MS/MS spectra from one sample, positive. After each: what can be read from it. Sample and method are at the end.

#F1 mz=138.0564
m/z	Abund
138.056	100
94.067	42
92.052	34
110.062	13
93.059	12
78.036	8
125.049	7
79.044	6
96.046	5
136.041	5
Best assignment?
Ion formula C7H8NO2+; adduct and structure open. A better scan would help confirm this. RT = 17 s

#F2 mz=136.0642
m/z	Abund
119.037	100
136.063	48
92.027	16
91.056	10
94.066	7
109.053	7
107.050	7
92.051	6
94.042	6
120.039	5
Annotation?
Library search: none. Ranked ion formulas (unconfirmed): C4H11ClN3+ (50% of fragment height). Mass differences fit NH3 to 119.037. By mass alone: 107.050 C7H7O+, 94.066 C6H8N+, 91.056 C7H7+. RT = 21 s

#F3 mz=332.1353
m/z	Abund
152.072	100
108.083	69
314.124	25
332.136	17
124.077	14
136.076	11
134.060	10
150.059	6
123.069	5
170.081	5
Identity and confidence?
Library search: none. Formula: undetermined. Mass differences fit C6H12O6 to 152.072. By mass alone: 152.072 C8H10NO2+, 124.077 C7H10NO+. RT = 21 s

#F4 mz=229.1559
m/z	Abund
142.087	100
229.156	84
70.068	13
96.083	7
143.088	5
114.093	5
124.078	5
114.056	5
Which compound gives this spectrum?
[M]+ of C11H21N2O3; best candidate, uncertain: Tmap, CC(C(=O)N1CCCC1C(=O)[O-])[N+](C)(C)C. RT = 24 s.
Structure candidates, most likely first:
Tmap, CC(C(=O)N1CCCC1C(=O)[O-])[N+](C)(C)C as [M]+: 68%
C[N+](C)(C)CCC(=O)N1CCCC1C(=O)O as [M]+ (in silico): 3%
not listed: 29%
Annotated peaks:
229.156 = C11H21N2O3+ (precursor)
142.087 = C7H12NO2+
114.093 = C6H12NO+
114.056 = C5H8NO2+

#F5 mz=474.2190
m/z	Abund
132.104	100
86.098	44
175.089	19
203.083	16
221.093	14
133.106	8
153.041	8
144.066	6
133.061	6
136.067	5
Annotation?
Ion formula probably C19H32N5O9+. A better scan would help confirm this. RT = 24 s.
Annotated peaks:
221.093 = C11H13N2O3+
203.083 = C11H11N2O2+
175.089 = C10H11N2O+
153.041 = C4H9O6+
144.066 = C6H10NO3+
133.061 = C4H9N2O3+
132.104 = C6H14NO2+

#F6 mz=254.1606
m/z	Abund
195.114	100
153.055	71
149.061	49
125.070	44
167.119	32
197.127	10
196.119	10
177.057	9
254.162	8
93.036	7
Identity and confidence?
Tentatively Verpacamide A, NC(N)=NCCCC1NC(=O)C2CCCN2C1=O or a related isomer (C11H19N5O2, [M+H]+). A better scan would help confirm this. RT = 27 s.
Structure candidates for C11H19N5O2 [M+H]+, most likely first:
Verpacamide A, NC(N)=NCCCC1NC(=O)C2CCCN2C1=O: 52%
not listed: 48%
Annotated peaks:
254.162 = C11H20N5O2+ (precursor)
195.114 = C10H15N2O2+
167.119 = C9H15N2O+
153.055 = C6H7N3O2+•

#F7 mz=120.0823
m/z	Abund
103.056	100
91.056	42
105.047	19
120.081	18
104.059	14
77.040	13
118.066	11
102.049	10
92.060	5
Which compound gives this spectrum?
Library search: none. Formula: undetermined. Mass differences fit NH3 to 103.056. By mass alone: 118.066 C8H8N+, 103.056 C8H7+, 91.056 C7H7+, 77.040 C6H5+. Often a marker: 91.056 (benzyl or tropylium); isomers are possible. RT = 30 s

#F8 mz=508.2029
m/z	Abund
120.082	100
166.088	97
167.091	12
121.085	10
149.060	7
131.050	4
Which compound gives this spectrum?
Ion formula probably C21H34NO13+. This ion alone may not settle the call. RT = 31 s.
Annotated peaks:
166.088 = C9H12NO2+
149.060 = C9H9O2+
131.050 = C9H7O+
120.082 = C8H10N+

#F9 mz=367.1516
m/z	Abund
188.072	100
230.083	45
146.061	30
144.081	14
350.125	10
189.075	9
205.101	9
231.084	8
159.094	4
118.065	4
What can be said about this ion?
Tentatively 1-beta-D-Glucopyranosyl-L-tryptophan, NC(Cc1cn(C2OC(CO)C(O)C(O)C2O)c2ccccc12)C(=O)O or a related isomer (C17H22N2O7, [M+H]+). RT = 35 s.
Structure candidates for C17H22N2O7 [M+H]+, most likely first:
Tryptophan 2-C-mannoside, NC(Cc1c(C2OC(CO)C(O)C(O)C2O)[nH]c2ccccc12)C(=O)O: 29%
1-beta-D-Glucopyranosyl-L-tryptophan, NC(Cc1cn(C2OC(CO)C(O)C(O)C2O)c2ccccc12)C(=O)O: 9%
NC(Cc1c[nH]c2ccccc12)C(=O)OC1C(O)OC(CO)C(O)C1O: 4%
not listed: 58%
Annotated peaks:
350.125 = C17H20NO7+
230.083 = C13H12NO3+
188.072 = C11H10NO2+
146.061 = C9H8NO+
144.081 = C10H10N+
118.065 = C8H8N+

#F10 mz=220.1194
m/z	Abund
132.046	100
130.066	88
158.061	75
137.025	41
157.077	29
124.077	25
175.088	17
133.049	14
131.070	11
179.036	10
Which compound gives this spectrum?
[M+H]+ of C9H17NO5; best candidate, uncertain: pantothenic acid, CC(C)(CO)C(O)C(=O)NCCC(=O)O. A better scan would help confirm this. RT = 37 s.
Structure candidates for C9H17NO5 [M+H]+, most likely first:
pantothenic acid, CC(C)(CO)C(O)C(=O)NCCC(=O)O: 54%
2-[(2,4-dihydroxy-3,3-dimethylbutanoyl)amino]propanoic acid, CC(NC(=O)C(O)C(C)(C)CO)C(=O)O: 4%
3-[(2,4-dihydroxy-4-methylpentanoyl)amino]propanoic acid, CC(C)(O)CC(O)C(=O)NCCC(=O)O: 4%
not listed: 38%
Annotated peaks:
132.046 = C8H6NO+
130.066 = C9H8N+
124.077 = C7H10NO+

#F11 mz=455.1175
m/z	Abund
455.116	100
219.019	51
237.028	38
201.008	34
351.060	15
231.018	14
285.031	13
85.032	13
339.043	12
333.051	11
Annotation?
Ion formula C18H24NaO12+; adduct and structure open. A better scan would help confirm this. RT = 42 s

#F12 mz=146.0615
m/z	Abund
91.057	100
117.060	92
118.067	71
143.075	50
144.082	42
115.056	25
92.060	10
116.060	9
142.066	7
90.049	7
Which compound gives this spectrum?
Ion formula probably C9H8NO+. A better scan would help confirm this. Much of the strong signal is not assigned to this ion. RT = 55 s

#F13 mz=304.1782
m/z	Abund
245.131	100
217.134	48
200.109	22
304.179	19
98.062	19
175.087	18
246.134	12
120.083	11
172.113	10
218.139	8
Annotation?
[M+H]+ of C15H21N5O2; probably N=C(N)NCCCC1NC(=O)C(Cc2ccccc2)NC1=O or a near isomer. RT = 58 s.
Structure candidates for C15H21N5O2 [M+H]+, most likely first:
N=C(N)NCCCC1NC(=O)C(Cc2ccccc2)NC1=O: 74%
not listed: 26%
Annotated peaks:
304.179 = C15H22N5O2+ (precursor)
245.131 = C14H17N2O2+
200.109 = C13H14NO+
175.087 = C10H11N2O+
172.113 = C12H14N+
98.062 = C5H8NO+

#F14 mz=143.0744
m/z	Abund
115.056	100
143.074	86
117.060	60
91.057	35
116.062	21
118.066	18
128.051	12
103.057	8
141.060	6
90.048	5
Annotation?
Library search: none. Formula: undetermined. By mass alone: 128.051 C9H6N+, 115.056 C9H7+. RT = 60 s

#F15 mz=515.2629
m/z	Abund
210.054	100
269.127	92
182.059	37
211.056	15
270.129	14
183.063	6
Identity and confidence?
Ion formula probably C28H36N4NaO4+. RT = 83 s.
Annotated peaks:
182.059 = C10H9NNaO+

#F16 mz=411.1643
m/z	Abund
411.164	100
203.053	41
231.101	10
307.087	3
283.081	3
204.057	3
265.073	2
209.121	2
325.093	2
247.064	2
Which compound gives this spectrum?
Ion formula C18H28NaO9+; adduct and structure open. A better scan would help confirm this. RT = 182 s

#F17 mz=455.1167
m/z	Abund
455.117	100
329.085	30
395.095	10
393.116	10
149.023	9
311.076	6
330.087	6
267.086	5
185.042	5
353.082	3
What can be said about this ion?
Ion formula C18H24NaO12+; adduct and structure open. A better scan would help confirm this. RT = 185 s

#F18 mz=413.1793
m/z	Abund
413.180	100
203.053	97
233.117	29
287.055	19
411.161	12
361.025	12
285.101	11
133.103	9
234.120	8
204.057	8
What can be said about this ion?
C18H30NaO9+; most likely C18H30O9 as [M+Na]+. No structure assigned. RT = 190 s.
Annotated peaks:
413.180 = C18H30NaO9+ (precursor)
233.117 = C12H18NaO3+
203.053 = C6H12NaO6+
133.103 = C10H13+

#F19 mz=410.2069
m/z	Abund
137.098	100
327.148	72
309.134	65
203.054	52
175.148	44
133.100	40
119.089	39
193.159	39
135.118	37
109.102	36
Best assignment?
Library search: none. Formula: undetermined. By mass alone: 137.098 C9H13O+, 135.118 C10H15+, 109.102 C8H13+. RT = 207 s

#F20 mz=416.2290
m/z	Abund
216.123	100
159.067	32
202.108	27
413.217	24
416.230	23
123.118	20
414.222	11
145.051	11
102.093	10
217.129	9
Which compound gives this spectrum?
C20H34NO8+; most likely C20H33NO8 as [M+H]+. No structure assigned. A better scan would help confirm this. RT = 208 s.
Annotated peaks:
416.230 = C20H34NO8+ (precursor)
216.123 = C10H18NO4+
202.108 = C9H16NO4+
159.067 = C7H11O4+
145.051 = C6H9O4+
123.118 = C9H15+

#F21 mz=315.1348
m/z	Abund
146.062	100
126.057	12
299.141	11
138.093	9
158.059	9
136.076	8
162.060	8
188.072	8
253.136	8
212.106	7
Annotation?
C17H19N2O4+; most likely C17H18N2O4 as [M+H]+. No structure assigned. RT = 220 s.
Annotated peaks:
253.136 = C16H17N2O+
188.072 = C11H10NO2+
146.062 = C9H8NO+
138.093 = C8H12NO+
136.076 = C8H10NO+
126.057 = C6H8NO2+

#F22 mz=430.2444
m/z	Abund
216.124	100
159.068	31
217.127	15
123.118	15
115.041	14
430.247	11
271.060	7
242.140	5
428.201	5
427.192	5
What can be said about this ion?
Likely COC(=O)CCC(=O)OCCN1C(C)(C)CC(OC(=O)CCC(=O)OC)CC1(C)C (C21H35NO8, [M+H]+). Likely class: Carboxylic acids and derivatives. RT = 237 s.
Structure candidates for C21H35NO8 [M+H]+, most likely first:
COC(=O)CCC(=O)OCCN1C(C)(C)CC(OC(=O)CCC(=O)OC)CC1(C)C: 78%
not listed: 22%
Annotated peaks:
430.247 = C21H36NO8+ (precursor)
242.140 = C12H20NO4+
216.124 = C10H18NO4+
123.118 = C9H15+
115.041 = C5H7O3+ from *C(=O)CCC(=O)OC

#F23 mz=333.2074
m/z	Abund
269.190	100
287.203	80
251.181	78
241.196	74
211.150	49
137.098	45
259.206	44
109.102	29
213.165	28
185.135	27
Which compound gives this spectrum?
Ion formula C20H29O4+; adduct and structure open. RT = 242 s.
Annotated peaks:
287.203 = C19H27O2+
251.181 = C19H23+
241.196 = C18H25+
213.165 = C16H21+
211.150 = C16H19+
185.135 = C14H17+
137.098 = C9H13O+
109.102 = C8H13+

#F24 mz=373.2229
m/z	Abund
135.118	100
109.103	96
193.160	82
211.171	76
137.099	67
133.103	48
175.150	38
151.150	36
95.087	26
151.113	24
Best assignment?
C19H33O7+; most likely C19H32O7 as [M+H]+. No structure assigned. RT = 245 s.
Structure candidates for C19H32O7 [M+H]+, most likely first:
CC1=CC(=O)CC(C)(C)C1CCC(C)OC1OC(CO)C(O)C(O)C1O: 12%
not listed: 88%
Annotated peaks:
211.171 = C13H23O2+
193.160 = C13H21O+
175.150 = C13H19+
151.150 = C11H19+
151.113 = C10H15O+
135.118 = C10H15+
95.087 = C7H11+

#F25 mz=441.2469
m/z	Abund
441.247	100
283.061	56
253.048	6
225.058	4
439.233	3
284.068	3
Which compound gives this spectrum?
Ion formula C21H38NaO8+; adduct and structure open. A better scan would help confirm this. RT = 254 s

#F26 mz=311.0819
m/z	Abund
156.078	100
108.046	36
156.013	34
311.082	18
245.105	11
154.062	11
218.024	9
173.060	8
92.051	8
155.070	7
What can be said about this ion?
Likely Sulfadimethoxine, COc1cc(NS(=O)(=O)c2ccc(N)cc2)nc(OC)n1 (C12H14N4O4S, [M+H]+). RT = 262 s.
Structure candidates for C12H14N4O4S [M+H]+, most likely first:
Sulfadimethoxine, COc1cc(NS(=O)(=O)c2ccc(N)cc2)nc(OC)n1: 79%
sulphamoprine, COc1cc(OC)nc(NS(=O)(=O)c2ccc(N)cc2)n1: 9%
Sulfadoxine, COc1ncnc(NS(=O)(=O)c2ccc(N)cc2)c1OC: 5%
not listed: 7%
Annotated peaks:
311.082 = C12H15N4O4S+ (precursor)
245.105 = C12H13N4O2+
218.024 = C6H8N3O4S+ from *S(=O)(=O)Nc1cc(OC)nc(OC)n1
156.078 = C6H10N3O2+ from *Nc1cc(OC)nc(OC)n1
156.013 = C6H6NO2S+ from *S(=O)(=O)c1ccc(N)cc1
154.062 = C6H8N3O2+ from *Nc1cc(OC)nc(OC)n1
108.046 = C6H6NO+
92.051 = C6H6N+ from *c1ccc(N)cc1

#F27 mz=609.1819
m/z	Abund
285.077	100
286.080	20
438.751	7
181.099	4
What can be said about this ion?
C28H33O15+; most likely C28H32O15 as [M+H]+. No structure assigned. RT = 266 s.
Annotated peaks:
285.077 = C16H13O5+

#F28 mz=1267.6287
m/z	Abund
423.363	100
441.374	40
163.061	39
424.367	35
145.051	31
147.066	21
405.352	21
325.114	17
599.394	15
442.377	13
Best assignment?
Ion formula C60H99O28+; adduct and structure open. Likely class: Prenol lipids. RT = 266 s.
Annotated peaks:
441.374 = C30H49O2+
405.352 = C30H45+
325.114 = C12H21O10+
163.061 = C6H11O5+
147.066 = C6H11O4+
145.051 = C6H9O4+

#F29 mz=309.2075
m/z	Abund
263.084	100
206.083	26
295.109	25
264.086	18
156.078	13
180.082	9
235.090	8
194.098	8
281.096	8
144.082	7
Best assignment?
Ion formula probably C18H29O4+. This spectrum alone may not be enough to confirm it. Much of the strong signal is not assigned to this ion. RT = 274 s

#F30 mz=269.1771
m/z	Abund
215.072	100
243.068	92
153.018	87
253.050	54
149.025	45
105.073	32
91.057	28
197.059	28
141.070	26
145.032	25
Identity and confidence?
Ion formula probably C15H25O4+. A better scan would help confirm this. Much of the strong signal is not assigned to this ion. RT = 292 s

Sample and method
Source given for the study: food metagenome
Instrument: maXis
Preparation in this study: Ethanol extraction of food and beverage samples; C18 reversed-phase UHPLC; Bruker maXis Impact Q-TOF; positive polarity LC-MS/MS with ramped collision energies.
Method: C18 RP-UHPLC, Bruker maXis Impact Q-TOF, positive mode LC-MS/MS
Material: food and beverage
Extract: ethanol
Dataset: Global Foodomics dataset 3500
Accession: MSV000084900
